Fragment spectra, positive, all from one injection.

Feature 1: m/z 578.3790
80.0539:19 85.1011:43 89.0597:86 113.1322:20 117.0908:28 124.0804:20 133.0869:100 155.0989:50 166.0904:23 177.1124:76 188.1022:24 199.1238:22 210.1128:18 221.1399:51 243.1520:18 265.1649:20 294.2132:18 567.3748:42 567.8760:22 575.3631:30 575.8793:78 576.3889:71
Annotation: By mass alone: 117.0908 C6H13O2+, 113.1322 C8H17+, 89.0597 C4H9O2+, 85.1011 C6H13+. Retention 360 s.

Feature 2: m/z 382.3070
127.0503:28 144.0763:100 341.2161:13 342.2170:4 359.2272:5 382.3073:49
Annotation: Ion formula probably C21H40N3O3+. This scan alone may not settle the call. Estimated probability 0.79. Retention 359 s.
Annotated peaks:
  m/z 127.0503 C5H7N2O2+
  m/z 144.0763 C5H10N3O2+
  m/z 382.3073 C21H40N3O3+ (precursor)

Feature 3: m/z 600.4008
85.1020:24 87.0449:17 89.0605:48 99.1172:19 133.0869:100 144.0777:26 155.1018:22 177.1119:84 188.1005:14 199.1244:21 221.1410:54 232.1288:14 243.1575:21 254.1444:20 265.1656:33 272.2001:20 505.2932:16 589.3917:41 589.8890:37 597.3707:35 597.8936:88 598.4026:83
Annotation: By mass alone: 99.1172 C7H15+. Retention 359 s.

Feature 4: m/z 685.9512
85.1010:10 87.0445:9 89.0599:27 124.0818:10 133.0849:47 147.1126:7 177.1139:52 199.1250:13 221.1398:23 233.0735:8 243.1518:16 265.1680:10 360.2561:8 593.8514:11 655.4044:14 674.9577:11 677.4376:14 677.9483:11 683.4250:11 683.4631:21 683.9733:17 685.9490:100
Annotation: By mass alone: 147.1126 C6H15N2O2+, 89.0599 C4H9O2+, 87.0445 C4H7O2+, 85.1010 C6H13+. Retention 358 s.

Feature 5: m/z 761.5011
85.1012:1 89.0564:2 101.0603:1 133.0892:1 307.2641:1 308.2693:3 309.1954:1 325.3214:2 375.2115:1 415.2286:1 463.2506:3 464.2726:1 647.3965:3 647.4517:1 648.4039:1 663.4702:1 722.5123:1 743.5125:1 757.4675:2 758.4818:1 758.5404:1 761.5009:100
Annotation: Ion formula probably C38H74NaO13+. This spectrum alone may not be enough to confirm it. Retention 356 s.

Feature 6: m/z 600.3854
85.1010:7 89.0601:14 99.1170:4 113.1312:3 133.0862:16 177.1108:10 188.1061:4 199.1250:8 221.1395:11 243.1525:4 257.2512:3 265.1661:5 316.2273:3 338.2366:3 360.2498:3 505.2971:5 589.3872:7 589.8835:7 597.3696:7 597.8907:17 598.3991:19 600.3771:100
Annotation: By mass alone: 99.1170 C7H15+, 89.0601 C4H9O2+, 85.1010 C6H13+. Retention 360 s.

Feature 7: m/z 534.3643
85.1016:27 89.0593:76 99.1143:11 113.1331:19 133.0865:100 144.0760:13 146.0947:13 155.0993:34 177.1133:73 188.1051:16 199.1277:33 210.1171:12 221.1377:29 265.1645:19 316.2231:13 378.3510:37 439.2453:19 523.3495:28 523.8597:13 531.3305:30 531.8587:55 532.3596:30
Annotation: By mass alone: 85.1016 C6H13+. Retention 360 s.

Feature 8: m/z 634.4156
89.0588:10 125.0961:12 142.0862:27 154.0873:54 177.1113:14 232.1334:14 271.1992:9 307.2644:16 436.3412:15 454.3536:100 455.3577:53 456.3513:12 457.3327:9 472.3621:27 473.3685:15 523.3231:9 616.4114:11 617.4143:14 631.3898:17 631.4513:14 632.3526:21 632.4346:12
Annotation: Ion formula probably C31H57N5NaO7+. This ion alone may not settle the call. Estimated probability 0.63. Retention 352 s.
Annotated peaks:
  m/z 125.0961 C8H13O+
  m/z 142.0862 C7H12NO2+
  m/z 154.0873 C8H12NO2+
  m/z 232.1334 C14H18NO2+
  m/z 271.1992 C12H28N2NaO3+
  m/z 307.2644 C20H35O2+
  m/z 454.3536 C26H48NO5+ loss of C5H9N4NaO2
  m/z 455.3577 C22H48N4NaO4+ loss of C9H9NO3
  m/z 456.3513 C21H47N5NaO4+ loss of C10H10O3
  m/z 472.3621 C25H47N5NaO2+ loss of C6H10O5
  m/z 473.3685 C22H50N4NaO5+ loss of C9H7NO2
  m/z 617.4143 C31H56N5NaO6+•

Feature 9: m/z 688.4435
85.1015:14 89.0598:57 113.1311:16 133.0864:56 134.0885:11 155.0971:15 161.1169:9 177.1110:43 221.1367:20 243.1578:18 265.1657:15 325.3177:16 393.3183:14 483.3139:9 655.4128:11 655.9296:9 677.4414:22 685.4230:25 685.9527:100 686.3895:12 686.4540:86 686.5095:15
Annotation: By mass alone: 89.0598 C4H9O2+, 85.1015 C6H13+. Retention 358 s.

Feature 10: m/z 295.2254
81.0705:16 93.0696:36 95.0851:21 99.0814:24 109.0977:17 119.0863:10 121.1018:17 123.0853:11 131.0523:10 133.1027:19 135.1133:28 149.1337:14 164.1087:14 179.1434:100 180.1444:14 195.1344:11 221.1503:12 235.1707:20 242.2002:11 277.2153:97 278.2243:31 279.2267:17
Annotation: Mass differences fit H2O to 277.2153. By mass alone: 93.0696 C7H9+. Retention 352 s.

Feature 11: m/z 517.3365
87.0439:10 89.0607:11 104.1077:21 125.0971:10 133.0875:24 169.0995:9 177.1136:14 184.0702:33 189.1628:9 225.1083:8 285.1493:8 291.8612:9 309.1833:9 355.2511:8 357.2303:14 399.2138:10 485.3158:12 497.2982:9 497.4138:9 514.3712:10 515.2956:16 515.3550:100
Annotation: By mass alone: 87.0439 C4H7O2+. Retention 353 s.

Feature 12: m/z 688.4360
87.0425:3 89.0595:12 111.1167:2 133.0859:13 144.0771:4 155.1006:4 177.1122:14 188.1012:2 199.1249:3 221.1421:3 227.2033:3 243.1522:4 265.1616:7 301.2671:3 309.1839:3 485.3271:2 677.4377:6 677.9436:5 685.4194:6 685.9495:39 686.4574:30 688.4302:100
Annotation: By mass alone: 144.0771 C5H10N3O2+, 111.1167 C8H15+, 89.0595 C4H9O2+. Retention 359 s.

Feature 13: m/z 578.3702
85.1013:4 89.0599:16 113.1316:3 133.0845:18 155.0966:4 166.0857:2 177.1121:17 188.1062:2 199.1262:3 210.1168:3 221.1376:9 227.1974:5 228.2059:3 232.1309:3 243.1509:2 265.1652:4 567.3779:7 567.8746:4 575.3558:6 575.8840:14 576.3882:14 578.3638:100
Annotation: By mass alone: 89.0599 C4H9O2+, 85.1013 C6H13+. Retention 361 s.

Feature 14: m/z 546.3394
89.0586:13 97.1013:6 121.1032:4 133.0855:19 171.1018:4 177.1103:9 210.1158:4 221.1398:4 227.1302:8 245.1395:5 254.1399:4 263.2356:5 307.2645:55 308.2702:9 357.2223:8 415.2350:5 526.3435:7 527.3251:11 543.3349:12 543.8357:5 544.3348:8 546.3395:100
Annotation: By mass alone: 171.1018 C9H15O3+, 97.1013 C7H13+. Retention 354 s.

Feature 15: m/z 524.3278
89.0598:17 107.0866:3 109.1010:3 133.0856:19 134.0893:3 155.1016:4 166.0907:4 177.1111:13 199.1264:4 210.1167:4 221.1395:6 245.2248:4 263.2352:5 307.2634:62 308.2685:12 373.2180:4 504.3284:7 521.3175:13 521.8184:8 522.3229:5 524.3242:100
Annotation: By mass alone: 89.0598 C4H9O2+. Retention 354 s.

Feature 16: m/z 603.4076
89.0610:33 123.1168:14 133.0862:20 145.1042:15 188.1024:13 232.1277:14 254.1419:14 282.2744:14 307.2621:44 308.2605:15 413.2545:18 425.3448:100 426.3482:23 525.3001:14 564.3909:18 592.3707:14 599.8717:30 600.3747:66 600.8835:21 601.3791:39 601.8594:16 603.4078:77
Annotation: Ion formula probably C30H60NaO10+. This ion alone may not settle the call. Retention 353 s.

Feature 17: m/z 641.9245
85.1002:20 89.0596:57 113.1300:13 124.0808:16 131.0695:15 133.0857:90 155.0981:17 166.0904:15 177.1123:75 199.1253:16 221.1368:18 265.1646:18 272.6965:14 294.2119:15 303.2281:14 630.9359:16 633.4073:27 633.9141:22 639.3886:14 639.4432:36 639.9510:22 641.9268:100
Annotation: By mass alone: 89.0596 C4H9O2+. Retention 359 s.

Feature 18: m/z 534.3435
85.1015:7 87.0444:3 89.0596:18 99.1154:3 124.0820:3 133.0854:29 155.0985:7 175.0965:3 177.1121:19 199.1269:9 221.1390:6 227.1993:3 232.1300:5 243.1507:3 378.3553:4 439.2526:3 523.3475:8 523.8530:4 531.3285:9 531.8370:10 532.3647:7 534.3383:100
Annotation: By mass alone: 89.0596 C4H9O2+, 87.0444 C4H7O2+, 85.1015 C6H13+. Retention 361 s.

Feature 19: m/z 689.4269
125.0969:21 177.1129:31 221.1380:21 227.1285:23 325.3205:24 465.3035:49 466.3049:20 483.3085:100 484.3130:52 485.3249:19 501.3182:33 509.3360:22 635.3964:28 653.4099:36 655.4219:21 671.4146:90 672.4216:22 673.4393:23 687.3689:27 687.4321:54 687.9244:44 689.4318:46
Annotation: Ion formula probably C39H61O10+. This scan alone may not settle the call. Retention 349 s.

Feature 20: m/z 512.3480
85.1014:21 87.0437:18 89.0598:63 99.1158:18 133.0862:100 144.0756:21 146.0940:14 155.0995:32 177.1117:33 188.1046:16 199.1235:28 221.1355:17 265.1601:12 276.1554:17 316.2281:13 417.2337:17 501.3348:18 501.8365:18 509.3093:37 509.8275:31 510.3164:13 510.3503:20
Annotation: By mass alone: 89.0598 C4H9O2+, 87.0437 C4H7O2+, 85.1014 C6H13+. Retention 361 s.

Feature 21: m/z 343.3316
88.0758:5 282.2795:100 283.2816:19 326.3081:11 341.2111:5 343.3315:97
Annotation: Ion formula C20H43N2O2+; adduct and structure open. This scan alone may not settle the call. Estimated probability 0.92. Retention 350 s.
Annotated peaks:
  m/z 88.0758 C4H10NO+
  m/z 282.2795 C18H36NO+ loss of C2H7NO
  m/z 343.3315 C20H43N2O2+ (precursor)

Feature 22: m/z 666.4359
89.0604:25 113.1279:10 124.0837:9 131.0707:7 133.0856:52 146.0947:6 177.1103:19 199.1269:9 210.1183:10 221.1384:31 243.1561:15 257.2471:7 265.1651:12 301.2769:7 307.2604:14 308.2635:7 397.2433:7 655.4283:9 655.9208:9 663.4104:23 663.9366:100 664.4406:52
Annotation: By mass alone: 131.0707 C6H11O3+. Retention 358 s.
